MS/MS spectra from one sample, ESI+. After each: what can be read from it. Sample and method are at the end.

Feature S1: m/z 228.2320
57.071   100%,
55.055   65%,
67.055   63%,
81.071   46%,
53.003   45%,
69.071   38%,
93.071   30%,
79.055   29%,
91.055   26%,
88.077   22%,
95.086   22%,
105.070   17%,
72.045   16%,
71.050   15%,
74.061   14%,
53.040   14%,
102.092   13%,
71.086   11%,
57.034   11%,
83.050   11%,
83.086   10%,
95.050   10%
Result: [M+H]+ of C14H29NO; a weak lead is Tetradecanamide, CCCCCCCCCCCCCC(N)=O or something close to it. Eluted at 1103 s.
Annotated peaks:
m/z 53.040 C4H5+
m/z 55.055 C4H7+
m/z 57.034 C3H5O+
m/z 57.071 C4H9+
m/z 67.055 C5H7+
m/z 69.071 C5H9+
m/z 71.050 C4H7O+
m/z 71.086 C5H11+
m/z 72.045 C3H6NO+
m/z 74.061 C3H8NO+
m/z 79.055 C6H7+
m/z 81.071 C6H9+
m/z 83.050 C5H7O+
m/z 83.086 C6H11+
m/z 88.077 C4H10NO+
m/z 93.071 C7H9+
m/z 95.086 C7H11+
m/z 102.092 C5H12NO+
Ranked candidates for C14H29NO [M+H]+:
Tetradecanamide, CCCCCCCCCCCCCC(N)=O, p=0.36
other, p=0.64

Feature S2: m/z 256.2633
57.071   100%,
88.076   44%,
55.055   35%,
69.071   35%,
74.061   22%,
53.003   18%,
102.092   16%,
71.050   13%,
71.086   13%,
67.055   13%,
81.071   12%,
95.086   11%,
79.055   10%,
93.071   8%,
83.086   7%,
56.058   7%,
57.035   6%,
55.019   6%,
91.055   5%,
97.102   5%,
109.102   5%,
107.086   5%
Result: [M+H]+ of C16H33NO; a weak lead is Palmitamide, CCCCCCCCCCCCCCCC(N)=O or something close to it. Eluted at 1129 s.
Annotated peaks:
m/z 55.019 C3H3O+
m/z 55.055 C4H7+
m/z 57.035 C3H5O+
m/z 57.071 C4H9+
m/z 67.055 C5H7+
m/z 69.071 C5H9+
m/z 71.050 C4H7O+
m/z 71.086 C5H11+
m/z 74.061 C3H8NO+
m/z 79.055 C6H7+
m/z 81.071 C6H9+
m/z 83.086 C6H11+
m/z 88.076 C4H10NO+
m/z 93.071 C7H9+
m/z 95.086 C7H11+
m/z 97.102 C7H13+
m/z 102.092 C5H12NO+
m/z 107.086 C8H11+
m/z 109.102 C8H13+
Ranked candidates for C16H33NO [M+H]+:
Palmitamide, CCCCCCCCCCCCCCCC(N)=O, p=0.42
other, p=0.58

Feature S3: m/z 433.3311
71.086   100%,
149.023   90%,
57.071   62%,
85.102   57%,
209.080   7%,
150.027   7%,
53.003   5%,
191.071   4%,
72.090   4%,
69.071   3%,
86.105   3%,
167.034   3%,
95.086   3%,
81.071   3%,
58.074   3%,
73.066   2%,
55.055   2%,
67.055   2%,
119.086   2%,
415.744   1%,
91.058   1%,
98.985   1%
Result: Ion C27H45O4+, likely [M+H]+ of C27H44O4; structure open. Eluted at 1106 s.
Annotated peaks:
m/z 53.003 C3HO+
m/z 57.071 C4H9+
m/z 71.086 C5H11+
m/z 85.102 C6H13+
m/z 149.023 C8H5O3+
m/z 191.071 C11H11O3+
Ranked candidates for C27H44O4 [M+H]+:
CC(C)CCCCCCCOC(=O)c1ccccc1C(=O)OCCCCCCC(C)C, p=0.14
2-O-decyl 1-O-nonyl benzene-1,2-dicarboxylate, CCCCCCCCCCOC(=O)c1ccccc1C(=O)OCCCCCCCCC, p=0.09
other, p=0.77

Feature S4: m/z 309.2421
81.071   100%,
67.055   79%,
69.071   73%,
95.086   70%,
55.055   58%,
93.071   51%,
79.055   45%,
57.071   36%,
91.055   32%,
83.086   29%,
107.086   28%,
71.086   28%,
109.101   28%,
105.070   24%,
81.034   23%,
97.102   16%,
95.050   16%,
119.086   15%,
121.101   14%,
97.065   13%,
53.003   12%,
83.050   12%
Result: A weak lead: FA 18:3;O methyl ester, C19H32O3, [M+H]+. Eluted at 1133 s.
Annotated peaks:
m/z 53.003 C3HO+
m/z 55.055 C4H7+
m/z 57.071 C4H9+
m/z 67.055 C5H7+
m/z 69.071 C5H9+
m/z 71.086 C5H11+
m/z 79.055 C6H7+
m/z 81.034 C5H5O+
m/z 81.071 C6H9+
m/z 83.050 C5H7O+
m/z 83.086 C6H11+
m/z 91.055 C7H7+
m/z 93.071 C7H9+
m/z 95.050 C6H7O+
m/z 95.086 C7H11+
m/z 97.065 C6H9O+
m/z 97.102 C7H13+
m/z 105.070 C8H9+
m/z 107.086 C8H11+
m/z 109.101 C8H13+
m/z 119.086 C9H11+
m/z 121.101 C9H13+

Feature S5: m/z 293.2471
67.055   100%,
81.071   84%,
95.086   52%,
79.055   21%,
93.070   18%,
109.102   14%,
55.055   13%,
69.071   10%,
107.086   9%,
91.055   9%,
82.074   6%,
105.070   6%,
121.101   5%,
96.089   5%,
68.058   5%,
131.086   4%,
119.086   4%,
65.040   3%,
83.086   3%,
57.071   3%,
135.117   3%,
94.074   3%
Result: Ion C19H33O2+, likely [M+H]+ of C19H32O2; structure open. Class: Fatty Acyls. Eluted at 1094 s.
Annotated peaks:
m/z 55.055 C4H7+
m/z 67.055 C5H7+
m/z 69.071 C5H9+
m/z 79.055 C6H7+
m/z 81.071 C6H9+
m/z 91.055 C7H7+
m/z 93.070 C7H9+
m/z 95.086 C7H11+
m/z 105.070 C8H9+
m/z 107.086 C8H11+
m/z 109.102 C8H13+
m/z 121.101 C9H13+
m/z 131.086 C10H11+

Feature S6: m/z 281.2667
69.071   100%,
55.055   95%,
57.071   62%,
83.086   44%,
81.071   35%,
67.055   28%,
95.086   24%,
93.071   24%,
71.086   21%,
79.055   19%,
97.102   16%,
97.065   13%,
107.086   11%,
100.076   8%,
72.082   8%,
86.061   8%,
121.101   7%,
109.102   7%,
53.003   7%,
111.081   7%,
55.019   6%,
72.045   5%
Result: Composition C18H34NO+; not identified further. What was isolated is the M+1 isotope of that ion. Eluted at 1108 s.

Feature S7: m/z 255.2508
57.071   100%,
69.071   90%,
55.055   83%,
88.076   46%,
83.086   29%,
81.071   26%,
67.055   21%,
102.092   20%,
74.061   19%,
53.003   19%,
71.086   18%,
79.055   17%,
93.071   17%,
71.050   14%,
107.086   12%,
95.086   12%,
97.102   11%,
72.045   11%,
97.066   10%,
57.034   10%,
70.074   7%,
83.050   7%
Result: A weak lead: FA 16:1 amide, C16H31NO, [M+H]+. What was isolated is the M+1 isotope of that ion. Eluted at 1087 s.

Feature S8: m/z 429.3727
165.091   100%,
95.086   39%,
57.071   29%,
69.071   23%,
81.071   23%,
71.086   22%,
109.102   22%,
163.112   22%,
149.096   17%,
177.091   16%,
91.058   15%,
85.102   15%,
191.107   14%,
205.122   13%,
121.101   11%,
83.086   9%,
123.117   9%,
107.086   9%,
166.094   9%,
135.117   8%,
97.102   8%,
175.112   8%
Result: Best ion formula, uncertain: C29H49O2+. Class: Prenol lipids. Eluted at 1133 s.
Annotated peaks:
m/z 57.071 C4H9+
m/z 69.071 C5H9+
m/z 71.086 C5H11+
m/z 81.071 C6H9+
m/z 83.086 C6H11+
m/z 85.102 C6H13+
m/z 95.086 C7H11+
m/z 97.102 C7H13+
m/z 107.086 C8H11+
m/z 109.102 C8H13+
m/z 121.101 C9H13+
m/z 123.117 C9H15+
m/z 135.117 C10H15+
m/z 149.096 C10H13O+
m/z 163.112 C11H15O+
m/z 165.091 C10H13O2+
m/z 175.112 C12H15O+
m/z 177.091 C11H13O2+
m/z 191.107 C12H15O2+
Ranked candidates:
Cc1c(C)c2c(c(C)c1O)C=CC(C)(CCCC(C)CCCC(C)CCCC(C)C)O2 as [M+H]+, p=0.20
Tocopherylquinone, CC1=C(C)C(=O)C(CCC(C)(O)CCCC(C)CCCC(C)CCCC(C)C)=C(C)C1=O as [M+H-H2O]+, p=0.06
Cc1c(C)c2c(c(C)c1O)CCC(C)(CCCC(C)CCCC(C)CCCC(C)(C)O)O2 as [M+H-H2O]+, p=0.04
other, p=0.70

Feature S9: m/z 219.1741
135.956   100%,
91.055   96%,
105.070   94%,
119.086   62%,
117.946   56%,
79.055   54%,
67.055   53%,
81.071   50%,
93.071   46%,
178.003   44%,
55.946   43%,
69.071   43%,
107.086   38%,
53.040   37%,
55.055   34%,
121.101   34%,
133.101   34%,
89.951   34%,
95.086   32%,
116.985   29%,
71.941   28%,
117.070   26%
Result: Composition C15H23O+; not identified further. Eluted at 1088 s.
Annotated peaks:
m/z 53.040 C4H5+
m/z 55.055 C4H7+
m/z 67.055 C5H7+
m/z 69.071 C5H9+
m/z 79.055 C6H7+
m/z 81.071 C6H9+
m/z 91.055 C7H7+
m/z 93.071 C7H9+
m/z 95.086 C7H11+
m/z 105.070 C8H9+
m/z 107.086 C8H11+
m/z 117.070 C9H9+
m/z 119.086 C9H11+
m/z 121.101 C9H13+ (C6H10O lost)
m/z 133.101 C10H13+ (C5H10O lost)

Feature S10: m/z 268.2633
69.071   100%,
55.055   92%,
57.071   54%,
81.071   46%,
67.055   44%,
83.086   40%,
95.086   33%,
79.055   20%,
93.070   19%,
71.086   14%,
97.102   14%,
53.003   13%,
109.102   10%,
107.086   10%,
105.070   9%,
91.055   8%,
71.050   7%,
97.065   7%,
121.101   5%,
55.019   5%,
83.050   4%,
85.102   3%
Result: Best ion formula, uncertain: C17H34NO+. The call may need more than this one scan. Eluted at 1134 s.
Annotated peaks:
m/z 53.003 C3HO+
m/z 55.019 C3H3O+
m/z 55.055 C4H7+
m/z 57.071 C4H9+
m/z 67.055 C5H7+
m/z 69.071 C5H9+
m/z 71.050 C4H7O+
m/z 71.086 C5H11+
m/z 79.055 C6H7+
m/z 81.071 C6H9+
m/z 83.086 C6H11+
m/z 91.055 C7H7+
m/z 93.070 C7H9+
m/z 95.086 C7H11+
m/z 97.065 C6H9O+
m/z 97.102 C7H13+
m/z 105.070 C8H9+
m/z 107.086 C8H11+
m/z 109.102 C8H13+
m/z 121.101 C9H13+

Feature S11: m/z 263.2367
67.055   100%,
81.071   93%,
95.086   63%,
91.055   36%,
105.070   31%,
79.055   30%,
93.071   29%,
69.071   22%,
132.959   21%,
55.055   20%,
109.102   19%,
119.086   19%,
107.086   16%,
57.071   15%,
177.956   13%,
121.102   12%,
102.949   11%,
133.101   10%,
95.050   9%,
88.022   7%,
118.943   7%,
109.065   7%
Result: Composition C18H31O+; not identified further. Eluted at 1089 s.
Annotated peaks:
m/z 55.055 C4H7+
m/z 57.071 C4H9+
m/z 67.055 C5H7+
m/z 69.071 C5H9+
m/z 79.055 C6H7+
m/z 81.071 C6H9+
m/z 91.055 C7H7+
m/z 93.071 C7H9+
m/z 95.050 C6H7O+
m/z 95.086 C7H11+
m/z 105.070 C8H9+
m/z 107.086 C8H11+
m/z 109.065 C7H9O+
m/z 109.102 C8H13+
m/z 119.086 C9H11+
m/z 121.102 C9H13+
m/z 133.101 C10H13+

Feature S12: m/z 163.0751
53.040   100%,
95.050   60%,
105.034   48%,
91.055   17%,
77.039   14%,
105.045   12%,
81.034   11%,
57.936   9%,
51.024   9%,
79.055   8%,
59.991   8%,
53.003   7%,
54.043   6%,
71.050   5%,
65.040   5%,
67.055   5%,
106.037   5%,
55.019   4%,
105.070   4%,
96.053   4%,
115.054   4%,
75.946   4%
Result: Ion C10H11O2+, likely [M+H]+ of C10H10O2; structure open. Eluted at 1093 s.
Annotated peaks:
m/z 51.024 C4H3+
m/z 53.003 C3HO+
m/z 53.040 C4H5+
m/z 55.019 C3H3O+
m/z 65.040 C5H5+ (C5H6O2 lost)
m/z 67.055 C5H7+ (C5H4O2 lost)
m/z 71.050 C4H7O+ (C6H4O lost)
m/z 77.039 C6H5+ (C4H6O2 lost)
m/z 79.055 C6H7+ (C4H4O2 lost)
m/z 81.034 C5H5O+ (C5H6O lost)
m/z 91.055 C7H7+ (C3H4O2 lost)
m/z 95.050 C6H7O+ (C4H4O lost)
m/z 105.034 C7H5O+ (C3H6O lost)
m/z 105.070 C8H9+ (C2H2O2 lost)
Ranked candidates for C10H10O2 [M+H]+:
Allyl benzoate, C=CCOC(=O)c1ccccc1, p=0.09
2-(oxiran-2-yl)-1-phenylethanone, O=C(CC1CO1)c1ccccc1, p=0.06
other, p=0.85

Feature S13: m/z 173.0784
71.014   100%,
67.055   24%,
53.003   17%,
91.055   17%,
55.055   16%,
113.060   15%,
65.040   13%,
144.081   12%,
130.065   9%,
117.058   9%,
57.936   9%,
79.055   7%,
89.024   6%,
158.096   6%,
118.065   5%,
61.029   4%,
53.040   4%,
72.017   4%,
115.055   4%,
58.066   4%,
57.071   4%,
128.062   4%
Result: Not annotated. Eluted at 1121 s.

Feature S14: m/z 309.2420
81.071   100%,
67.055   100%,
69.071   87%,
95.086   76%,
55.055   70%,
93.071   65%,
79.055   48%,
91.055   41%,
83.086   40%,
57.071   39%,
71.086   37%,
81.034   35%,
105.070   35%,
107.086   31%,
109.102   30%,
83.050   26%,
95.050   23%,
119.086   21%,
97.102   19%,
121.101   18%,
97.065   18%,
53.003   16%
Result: A weak lead: FA 18:3;O methyl ester, C19H32O3, [M+H]+. Eluted at 1095 s.
Annotated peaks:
m/z 53.003 C3HO+
m/z 55.055 C4H7+
m/z 57.071 C4H9+
m/z 67.055 C5H7+
m/z 69.071 C5H9+
m/z 71.086 C5H11+
m/z 79.055 C6H7+
m/z 81.034 C5H5O+
m/z 81.071 C6H9+
m/z 83.050 C5H7O+
m/z 83.086 C6H11+
m/z 91.055 C7H7+
m/z 93.071 C7H9+
m/z 95.050 C6H7O+
m/z 95.086 C7H11+
m/z 97.065 C6H9O+
m/z 97.102 C7H13+
m/z 105.070 C8H9+
m/z 107.086 C8H11+
m/z 109.102 C8H13+
m/z 119.086 C9H11+
m/z 121.101 C9H13+

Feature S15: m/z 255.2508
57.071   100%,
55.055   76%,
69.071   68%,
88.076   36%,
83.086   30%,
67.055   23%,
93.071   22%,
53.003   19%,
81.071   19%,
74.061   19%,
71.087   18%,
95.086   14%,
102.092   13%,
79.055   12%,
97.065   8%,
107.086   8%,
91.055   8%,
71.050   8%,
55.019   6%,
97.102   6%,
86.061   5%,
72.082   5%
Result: A weak lead: FA 16:1 amide, C16H31NO, [M+H]+. What was isolated is the M+1 isotope of that ion. Eluted at 1119 s.

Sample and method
Sample origin: Desmonostoc muscorum
MS platform: Q Exactive Focus
Preparation in this study: SPE fractionation with n-hexane, ethyl acetate and methanol; analysed on a Q Exactive Focus.
Method: Q Exactive Focus
Material: cyanobacterial biomass extract
Strain: LEGE 12446
Data set: Desmonostoc muscorum LEGE 12446
Tags: Cyanobacteria, Natural Products
